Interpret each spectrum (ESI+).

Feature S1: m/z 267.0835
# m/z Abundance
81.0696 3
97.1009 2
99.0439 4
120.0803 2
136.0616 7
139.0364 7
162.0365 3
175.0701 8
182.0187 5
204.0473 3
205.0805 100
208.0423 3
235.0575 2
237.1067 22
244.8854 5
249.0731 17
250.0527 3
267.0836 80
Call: Likely formula C11H16O6 ([M+Na]+, ion C11H16NaO6+). Much of the strong signal is not assigned to this ion. Elutes at 79 s.

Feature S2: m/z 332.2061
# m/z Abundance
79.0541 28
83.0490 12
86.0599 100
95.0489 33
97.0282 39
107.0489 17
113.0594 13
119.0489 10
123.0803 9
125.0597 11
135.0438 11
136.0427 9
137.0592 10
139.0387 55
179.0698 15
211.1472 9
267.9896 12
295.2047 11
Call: Ion formula C16H30NO6+; adduct and structure open. This scan alone may not settle the call. (p = 0.94). Elutes at 80 s.
Peaks:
  179.0698 = C10H11O3+
  139.0387 = C7H7O3+
  137.0592 = C8H9O2+
  135.0438 = C8H7O2+
  125.0597 = C7H9O2+
  123.0803 = C8H11O+
  119.0489 = C8H7O+
  113.0594 = C6H9O2+
  107.0489 = C7H7O+
  97.0282 = C5H5O2+
  95.0489 = C6H7O+
  83.0490 = C5H7O+
  79.0541 = C6H7+

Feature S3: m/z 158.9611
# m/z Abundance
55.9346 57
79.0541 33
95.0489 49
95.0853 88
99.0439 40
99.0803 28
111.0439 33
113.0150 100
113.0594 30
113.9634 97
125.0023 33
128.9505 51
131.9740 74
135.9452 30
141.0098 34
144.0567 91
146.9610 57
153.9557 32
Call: Reads as iron adduct ion (FeC3H5NO3+). (p = 0.96). Elutes at 80 s.

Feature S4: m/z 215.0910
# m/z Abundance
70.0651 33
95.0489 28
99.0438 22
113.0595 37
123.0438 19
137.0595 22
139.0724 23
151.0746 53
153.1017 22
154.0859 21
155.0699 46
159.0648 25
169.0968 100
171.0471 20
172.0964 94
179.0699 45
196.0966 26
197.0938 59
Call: Precursor loses 2 H2O to 179.0699, C2H4O2 to 155.0699, CH2O2 + H2O to 151.0746. Small ions: 169.0968 C8H13N2O2+, 159.0648 C7H11O4+, 155.0699 C8H11O3+, 154.0859 C8H12NO2+, 137.0595 C8H9O2+, 123.0438 C7H7O2+, 113.0595 C6H9O2+, 99.0438 C5H7O2+, 95.0489 C6H7O+, 70.0651 C4H8N+. Elutes at 80 s.

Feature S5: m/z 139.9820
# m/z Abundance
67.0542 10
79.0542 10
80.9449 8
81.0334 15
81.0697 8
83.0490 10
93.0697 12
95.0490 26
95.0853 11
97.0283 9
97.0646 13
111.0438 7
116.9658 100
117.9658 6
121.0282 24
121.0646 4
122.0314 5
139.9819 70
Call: No confident match or formula. Elutes at 80 s.

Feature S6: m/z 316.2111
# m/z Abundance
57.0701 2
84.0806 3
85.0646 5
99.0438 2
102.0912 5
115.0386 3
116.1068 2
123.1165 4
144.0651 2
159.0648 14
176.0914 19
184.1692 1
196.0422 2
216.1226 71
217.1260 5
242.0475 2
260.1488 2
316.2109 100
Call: Tentatively COC(=O)CCC(=O)OCCN1C(C)(C)CC(O)CC1(C)C (C16H29NO5, [M+H]+). (p = 0.66). Elutes at 81 s.
Peaks:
  316.2109 = C16H30NO5+ precursor
  216.1226 = C10H18NO4+
  176.0914 = C7H14NO4+
  159.0648 = C7H11O4+
  123.1165 = C9H15+
  115.0386 = C5H7O3+
  102.0912 = C5H12NO+
  85.0646 = C5H9O+
  84.0806 = C5H10N+
Possible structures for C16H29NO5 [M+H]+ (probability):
  66% COC(=O)CCC(=O)OCCN1C(C)(C)CC(O)CC1(C)C
  6% C=C(CC(=O)OC)OOCCN1C(C)(C)CC(O)CC1(C)C
  3% COC(=O)CCC(=O)OCCN1C(C)(C)CCC(O)C1(C)C
  25% not listed

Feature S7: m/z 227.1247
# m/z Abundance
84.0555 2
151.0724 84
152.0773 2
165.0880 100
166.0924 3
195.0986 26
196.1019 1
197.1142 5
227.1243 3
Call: Precursor loses CH4O to 195.0986. Candidate ion formulas, none certain: C10H20NaO4+ 0.09. Elutes at 81 s.

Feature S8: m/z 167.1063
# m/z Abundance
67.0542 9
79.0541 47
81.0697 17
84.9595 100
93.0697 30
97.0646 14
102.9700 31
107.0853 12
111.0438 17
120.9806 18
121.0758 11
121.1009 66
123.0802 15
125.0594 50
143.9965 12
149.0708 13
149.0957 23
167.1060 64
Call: Likely formula C10H14O2 ([M+H]+, ion C10H15O2+). (p = 0.76). Elutes at 82 s.
Peaks:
  167.1060 = C10H15O2+ precursor
  149.0957 = C10H13O+
  125.0594 = C7H9O2+
  123.0802 = C8H11O+
  121.1009 = C9H13+
  111.0438 = C6H7O2+
  107.0853 = C8H11+
  97.0646 = C6H9O+
  93.0697 = C7H9+
  81.0697 = C6H9+
  79.0541 = C6H7+
  67.0542 = C5H7+
Possible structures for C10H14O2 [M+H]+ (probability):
  20% Perillic acid, C=C(C)C1CC=C(C(=O)O)CC1
  6% myrtenic acid, CC1(C)C2CC=C(C(=O)O)C1C2
  74% not listed

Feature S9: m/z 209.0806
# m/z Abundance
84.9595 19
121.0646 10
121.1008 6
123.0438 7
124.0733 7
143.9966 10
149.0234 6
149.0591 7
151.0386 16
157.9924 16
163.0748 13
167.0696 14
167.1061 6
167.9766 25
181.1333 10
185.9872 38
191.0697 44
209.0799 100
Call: Precursor loses H2O to 191.0697, C2H2O to 167.0696, CH2O2 to 163.0748, C2H4O2 to 149.0591. Small ions: 123.0438 C7H7O2+, 121.1008 C9H13+, 121.0646 C8H9O+. Elutes at 82 s.

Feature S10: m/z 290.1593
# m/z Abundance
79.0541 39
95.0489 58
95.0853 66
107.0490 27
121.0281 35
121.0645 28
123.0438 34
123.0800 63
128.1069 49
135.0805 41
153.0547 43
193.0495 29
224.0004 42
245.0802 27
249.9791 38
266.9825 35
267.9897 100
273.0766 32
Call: Ion formula C13H24NO6+; adduct and structure open. This scan alone may not settle the call. (p = 0.97). Elutes at 83 s.
Peaks:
  153.0547 = C8H9O3+
  135.0805 = C9H11O+
  123.0800 = C8H11O+
  123.0438 = C7H7O2+
  121.0645 = C8H9O+
  121.0281 = C7H5O2+
  107.0490 = C7H7O+
  95.0853 = C7H11+
  95.0489 = C6H7O+
  79.0541 = C6H7+

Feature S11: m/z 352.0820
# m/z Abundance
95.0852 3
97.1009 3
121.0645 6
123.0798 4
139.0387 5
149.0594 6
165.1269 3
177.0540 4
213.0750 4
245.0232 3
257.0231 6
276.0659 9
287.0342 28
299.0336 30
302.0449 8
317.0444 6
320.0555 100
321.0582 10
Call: Tentatively CC(=O)Nc1ccc(C(O)C(CO)NC(=O)C(Cl)Cl)cc1 (C13H16Cl2N2O4, [M+NH4]+). Class: Benzene and substituted derivatives. This scan alone may not settle the call. (p = 0.61). Elutes at 86 s.
Peaks:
  320.0555 = C12H16Cl2N3O3+
  317.0444 = C13H15Cl2N2O3+
  302.0449 = C12H14Cl2N3O2+
  299.0336 = C13H13Cl2N2O2+
  287.0342 = C12H13Cl2N2O2+
  276.0659 = C11H16Cl2N3O+
  257.0231 = C11H11Cl2N2O+
  149.0594 = C9H9O2+
  139.0387 = C7H7O3+
  123.0798 = C8H11O+
  121.0645 = C8H9O+
Possible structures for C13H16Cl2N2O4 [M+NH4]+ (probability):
  61% CC(=O)Nc1ccc(C(O)C(CO)NC(=O)C(Cl)Cl)cc1
  39% not listed

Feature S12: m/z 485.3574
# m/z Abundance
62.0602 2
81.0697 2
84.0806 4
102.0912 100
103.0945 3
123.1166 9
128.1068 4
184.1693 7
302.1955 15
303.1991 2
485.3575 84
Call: [M+H]+ of C26H48N2O6, probably CC1(C)CC(OC(=O)CCC(=O)OC2CC(C)(C)N(CCO)C(C)(C)C2)CC(C)(C)N1CCO. Class: Piperidines. (p = 0.72). Elutes at 86 s.
Peaks:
  485.3575 = C26H49N2O6+ precursor
  302.1955 = C15H28NO5+ (piece *OC(=O)CCC(=O)OC1CC(C)(C)N(CCO)C(C)(C)C1)
  184.1693 = C11H22NO+ (piece *C1CC(C)(C)N(CCO)C(C)(C)C1)
  128.1068 = C7H14NO+
  123.1166 = C9H15+
  102.0912 = C5H12NO+
Possible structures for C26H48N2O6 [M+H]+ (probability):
  72% CC1(C)CC(OC(=O)CCC(=O)OC2CC(C)(C)N(CCO)C(C)(C)C2)CC(C)(C)N1CCO
  4% CCON1C(C)(C)CC(OC(=O)CCC(=O)OC2CC(C)(C)N(OCC)C(C)(C)C2)CC1(C)C
  24% not listed

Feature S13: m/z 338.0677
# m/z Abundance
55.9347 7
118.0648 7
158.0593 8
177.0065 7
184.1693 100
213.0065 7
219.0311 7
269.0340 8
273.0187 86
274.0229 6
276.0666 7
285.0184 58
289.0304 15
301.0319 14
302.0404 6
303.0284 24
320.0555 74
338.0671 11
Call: Likely metal adduct ion. (p = 0.53). Elutes at 87 s.

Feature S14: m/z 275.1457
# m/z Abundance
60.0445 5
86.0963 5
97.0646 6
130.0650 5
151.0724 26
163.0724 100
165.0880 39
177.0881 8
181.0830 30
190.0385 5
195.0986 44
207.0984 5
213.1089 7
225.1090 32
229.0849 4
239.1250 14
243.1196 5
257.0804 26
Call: Tentative composition C9H19N6O4+. (p = 0.61). Elutes at 91 s.
Peaks:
  243.1196 = C8H15N6O3+
  239.1250 = C9H15N6O2+
  225.1090 = C8H13N6O2+
  213.1089 = C7H13N6O2+
  207.0984 = C8H11N6O+
  195.0986 = C7H11N6O+
  181.0830 = C6H9N6O+
  177.0881 = C7H9N6+
  165.0880 = C6H9N6+
  163.0724 = C6H7N6+
  86.0963 = C5H12N+
  60.0445 = C2H6NO+
Possible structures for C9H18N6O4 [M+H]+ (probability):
  9% COCN(CO)c1nc(N)nc(N(CO)COC)n1 (in silico)
  7% COCN(COC)c1nc(N)nc(N(CO)CO)n1
  4% COCNc1nc(NCOC)nc(N(CO)CO)n1
  80% not listed

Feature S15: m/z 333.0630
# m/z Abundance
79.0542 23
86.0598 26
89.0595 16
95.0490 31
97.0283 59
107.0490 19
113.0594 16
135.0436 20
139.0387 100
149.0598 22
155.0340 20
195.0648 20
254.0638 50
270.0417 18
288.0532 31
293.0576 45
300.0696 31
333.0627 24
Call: Reads as calcium adduct ion (CaC15H17O6+). (p = 0.53). Elutes at 92 s.

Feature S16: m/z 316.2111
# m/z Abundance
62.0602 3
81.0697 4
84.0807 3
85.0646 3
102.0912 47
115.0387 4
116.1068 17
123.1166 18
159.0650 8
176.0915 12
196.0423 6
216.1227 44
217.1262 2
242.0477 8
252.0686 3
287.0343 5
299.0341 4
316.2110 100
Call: [M+H]+ of C16H29NO5; a weak lead is COC(=O)CCC(=O)OCCN1C(C)(C)CC(O)CC1(C)C or something close to it. (p = 0.52). Elutes at 92 s.
Peaks:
  316.2110 = C16H30NO5+ precursor
  216.1227 = C10H18NO4+
  176.0915 = C7H14NO4+
  159.0650 = C7H11O4+
  123.1166 = C9H15+
  116.1068 = C6H14NO+
  115.0387 = C5H7O3+
  102.0912 = C5H12NO+
  85.0646 = C5H9O+
  84.0807 = C5H10N+
  81.0697 = C6H9+
  62.0602 = C2H8NO+
Possible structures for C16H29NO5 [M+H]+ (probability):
  16% COC(=O)CCC(=O)OCCN1C(C)(C)CC(O)CC1(C)C
  6% C=C(CC(=O)OC)OOCCN1C(C)(C)CC(O)CC1(C)C
  5% COC(=O)CCC(=O)OCCN1C(C)(C)CCC(O)C1(C)C
  3% COC(=O)CCC(=O)OC1CC(C)(C)N(CCO)C(C)(C)C1 (in silico)
  70% not listed

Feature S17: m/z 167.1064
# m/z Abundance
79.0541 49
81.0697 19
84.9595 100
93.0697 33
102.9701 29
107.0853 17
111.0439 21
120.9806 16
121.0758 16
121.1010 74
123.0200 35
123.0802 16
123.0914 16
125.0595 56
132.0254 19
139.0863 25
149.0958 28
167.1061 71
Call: Likely formula C10H14O2 ([M+H]+, ion C10H15O2+). (p = 0.74). Elutes at 93 s.
Peaks:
  167.1061 = C10H15O2+ precursor
  149.0958 = C10H13O+
  125.0595 = C7H9O2+
  123.0802 = C8H11O+
  121.1010 = C9H13+
  111.0439 = C6H7O2+
  107.0853 = C8H11+
  93.0697 = C7H9+
  81.0697 = C6H9+
  79.0541 = C6H7+
Possible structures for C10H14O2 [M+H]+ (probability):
  20% Perillic acid, C=C(C)C1CC=C(C(=O)O)CC1
  6% myrtenic acid, CC1(C)C2CC=C(C(=O)O)C1C2
  74% not listed

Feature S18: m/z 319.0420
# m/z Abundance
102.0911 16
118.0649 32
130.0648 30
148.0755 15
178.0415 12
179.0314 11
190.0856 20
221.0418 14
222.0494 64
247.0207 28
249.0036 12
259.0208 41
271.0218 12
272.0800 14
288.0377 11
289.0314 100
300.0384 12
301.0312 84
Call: Likely metal adduct ion. (p = 0.62). Elutes at 94 s.

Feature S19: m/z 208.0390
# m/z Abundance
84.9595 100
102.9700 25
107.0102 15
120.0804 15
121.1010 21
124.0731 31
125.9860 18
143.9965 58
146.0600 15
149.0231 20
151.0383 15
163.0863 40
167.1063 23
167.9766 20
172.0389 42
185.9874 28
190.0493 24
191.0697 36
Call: Likely inorganic or metal-containing ion. This scan alone may not settle the call. (p = 0.78). Elutes at 95 s.

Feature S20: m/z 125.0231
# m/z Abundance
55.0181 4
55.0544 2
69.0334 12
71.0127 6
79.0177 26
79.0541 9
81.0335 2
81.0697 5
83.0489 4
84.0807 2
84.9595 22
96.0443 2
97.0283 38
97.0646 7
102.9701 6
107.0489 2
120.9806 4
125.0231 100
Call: Likely formula C6H4O3 ([M+H]+, ion C6H5O3+). (p = 0.75). Elutes at 96 s.
Peaks:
  125.0231 = C6H5O3+ precursor
  97.0283 = C5H5O2+
  81.0335 = C5H5O+
  79.0177 = C5H3O+
  71.0127 = C3H3O2+
  69.0334 = C4H5O+
  55.0181 = C3H3O+
Possible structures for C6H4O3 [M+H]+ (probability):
  3% 2,5-Furandicarboxaldehyde, O=Cc1ccc(C=O)o1
  3% 6-oxopyran-3-carbaldehyde, O=Cc1ccc(=O)oc1
  3% 2-(5-oxofuran-2-ylidene)acetaldehyde, O=CC=C1C=CC(=O)O1
  3% 7,8-dioxabicyclo[4.2.0]octa-1,3,5-trien-2-ol, Oc1cccc2ooc12
  88% not listed

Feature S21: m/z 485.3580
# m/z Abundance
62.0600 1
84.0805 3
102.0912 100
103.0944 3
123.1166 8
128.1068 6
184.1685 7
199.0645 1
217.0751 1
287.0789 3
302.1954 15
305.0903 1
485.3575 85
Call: [M+H]+ of C26H48N2O6, probably CC1(C)CC(OC(=O)CCC(=O)OC2CC(C)(C)N(CCO)C(C)(C)C2)CC(C)(C)N1CCO. Class: Piperidines. (p = 0.72). Elutes at 98 s.
Peaks:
  485.3575 = C26H49N2O6+ precursor
  302.1954 = C15H28NO5+ (piece *OC(=O)CCC(=O)OC1CC(C)(C)N(CCO)C(C)(C)C1)
  184.1685 = C11H22NO+ (piece *C1CC(C)(C)N(CCO)C(C)(C)C1)
  128.1068 = C7H14NO+
  123.1166 = C9H15+
  102.0912 = C5H12NO+
Possible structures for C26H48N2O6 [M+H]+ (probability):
  72% CC1(C)CC(OC(=O)CCC(=O)OC2CC(C)(C)N(CCO)C(C)(C)C2)CC(C)(C)N1CCO
  4% CCON1C(C)(C)CC(OC(=O)CCC(=O)OC2CC(C)(C)N(OCC)C(C)(C)C2)CC1(C)C
  24% not listed

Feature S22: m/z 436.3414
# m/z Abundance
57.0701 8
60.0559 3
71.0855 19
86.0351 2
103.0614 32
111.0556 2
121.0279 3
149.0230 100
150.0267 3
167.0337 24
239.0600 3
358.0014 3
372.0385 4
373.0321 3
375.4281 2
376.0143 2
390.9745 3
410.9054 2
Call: Ion formula C26H46NO4+; adduct and structure open. This scan alone may not settle the call. (p = 0.93). Elutes at 100 s.
Peaks:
  167.0337 = C8H7O4+
  149.0230 = C8H5O3+
  71.0855 = C5H11+
  57.0701 = C4H9+

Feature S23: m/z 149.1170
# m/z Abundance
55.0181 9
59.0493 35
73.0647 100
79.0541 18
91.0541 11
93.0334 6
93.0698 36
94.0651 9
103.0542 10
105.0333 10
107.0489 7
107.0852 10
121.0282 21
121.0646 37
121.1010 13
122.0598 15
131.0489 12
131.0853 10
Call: Likely formula C7H16O3 ([M+H]+, ion C7H17O3+). Elutes at 101 s.

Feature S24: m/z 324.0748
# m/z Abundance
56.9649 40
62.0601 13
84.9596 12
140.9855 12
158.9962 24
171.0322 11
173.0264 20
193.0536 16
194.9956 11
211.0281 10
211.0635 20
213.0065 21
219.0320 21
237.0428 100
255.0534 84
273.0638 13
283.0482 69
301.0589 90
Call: Likely metal adduct ion. (p = 0.71). Elutes at 101 s.

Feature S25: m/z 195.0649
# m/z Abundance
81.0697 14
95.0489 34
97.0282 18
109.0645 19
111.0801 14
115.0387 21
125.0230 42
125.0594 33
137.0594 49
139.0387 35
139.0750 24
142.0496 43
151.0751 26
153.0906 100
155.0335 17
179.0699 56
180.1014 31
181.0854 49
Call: Likely formula C10H10O4 ([M+H]+, ion C10H11O4+). (p = 0.78). Elutes at 101 s.
Peaks:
  155.0335 = C7H7O4+
  151.0751 = C9H11O2+
  139.0750 = C8H11O2+
  139.0387 = C7H7O3+
  137.0594 = C8H9O2+
  125.0594 = C7H9O2+
  125.0230 = C6H5O3+
  115.0387 = C5H7O3+
  111.0801 = C7H11O+
  109.0645 = C7H9O+
  97.0282 = C5H5O2+
  95.0489 = C6H7O+
  81.0697 = C6H9+

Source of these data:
Source: Alternaria
MS platform: Q Exactive
Preparation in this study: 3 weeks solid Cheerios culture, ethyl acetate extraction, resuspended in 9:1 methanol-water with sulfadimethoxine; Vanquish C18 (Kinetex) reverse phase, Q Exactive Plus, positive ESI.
Time: 3 weeks
Method: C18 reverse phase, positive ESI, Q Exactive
Material: fungal culture extract
Extract: ethyl acetate
Study: Chemical and Genetic Fungal Diversity
MassIVE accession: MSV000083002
